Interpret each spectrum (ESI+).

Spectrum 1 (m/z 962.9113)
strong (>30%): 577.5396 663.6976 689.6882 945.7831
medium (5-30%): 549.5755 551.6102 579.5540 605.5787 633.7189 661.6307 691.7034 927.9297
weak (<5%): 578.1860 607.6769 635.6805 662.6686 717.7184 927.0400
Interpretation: Ion formula C61H120NO6+; adduct and structure open. This scan alone may not settle the call. RT 1803 s.

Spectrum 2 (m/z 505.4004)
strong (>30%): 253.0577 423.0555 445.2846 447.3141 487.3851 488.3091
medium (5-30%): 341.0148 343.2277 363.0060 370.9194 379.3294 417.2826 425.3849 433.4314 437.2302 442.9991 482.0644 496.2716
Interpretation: Best ion formula, uncertain: C30H53N2O4+. This scan alone may not settle the call. Much of the strong signal is not assigned to this ion. RT 1804 s.

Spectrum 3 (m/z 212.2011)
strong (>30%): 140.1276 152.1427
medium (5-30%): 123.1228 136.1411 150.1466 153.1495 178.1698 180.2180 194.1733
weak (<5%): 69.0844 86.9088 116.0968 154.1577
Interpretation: Likely formula C13H25NO ([M+H]+, ion C13H26NO+). Much of the strong signal is not assigned to this ion. RT 1805 s.

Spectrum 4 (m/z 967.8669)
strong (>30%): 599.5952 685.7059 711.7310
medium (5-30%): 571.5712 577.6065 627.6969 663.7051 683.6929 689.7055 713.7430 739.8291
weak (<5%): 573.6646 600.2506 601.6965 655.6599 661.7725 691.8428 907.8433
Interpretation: Best ion formula, uncertain: C61H116NaO6+. Another ion of the same compound would help confirm this. RT 1807 s.

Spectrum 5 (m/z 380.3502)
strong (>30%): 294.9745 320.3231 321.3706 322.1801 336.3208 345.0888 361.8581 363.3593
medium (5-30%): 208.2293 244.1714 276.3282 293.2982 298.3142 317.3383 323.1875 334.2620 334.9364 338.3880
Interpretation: Best ion formula, uncertain: C22H47NNaO2+. Another ion of the same compound would help confirm this. Much of the strong signal is not assigned to this ion. RT 1816 s.

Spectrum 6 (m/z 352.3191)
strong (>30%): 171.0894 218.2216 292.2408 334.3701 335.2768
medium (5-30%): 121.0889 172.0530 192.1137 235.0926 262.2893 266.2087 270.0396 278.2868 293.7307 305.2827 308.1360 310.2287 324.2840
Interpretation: Best ion formula, uncertain: C20H43NNaO2+. Another ion of the same compound would help confirm this. Much of the strong signal is not assigned to this ion. RT 1820 s.

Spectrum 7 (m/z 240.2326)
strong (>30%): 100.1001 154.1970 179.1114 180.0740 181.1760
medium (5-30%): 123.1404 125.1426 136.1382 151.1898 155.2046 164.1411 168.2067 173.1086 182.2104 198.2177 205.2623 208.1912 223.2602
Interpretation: Best ion formula, uncertain: C15H30NO+. This scan alone may not settle the call. Much of the strong signal is not assigned to this ion. RT 1823 s.

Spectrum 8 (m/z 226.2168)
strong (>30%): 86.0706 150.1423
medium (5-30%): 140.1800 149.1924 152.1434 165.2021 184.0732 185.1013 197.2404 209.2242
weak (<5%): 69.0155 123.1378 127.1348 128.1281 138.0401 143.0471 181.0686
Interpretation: Best ion formula, uncertain: C14H28NO+. This scan alone may not settle the call. Much of the strong signal is not assigned to this ion. RT 1824 s.

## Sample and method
Source: Homo sapiens
Instrument: LTQ Orbitrap Velos
Treatment: viral protein orf10 plasmid
Strain: HEK293T
Material: cells
Time: 48 h
Study: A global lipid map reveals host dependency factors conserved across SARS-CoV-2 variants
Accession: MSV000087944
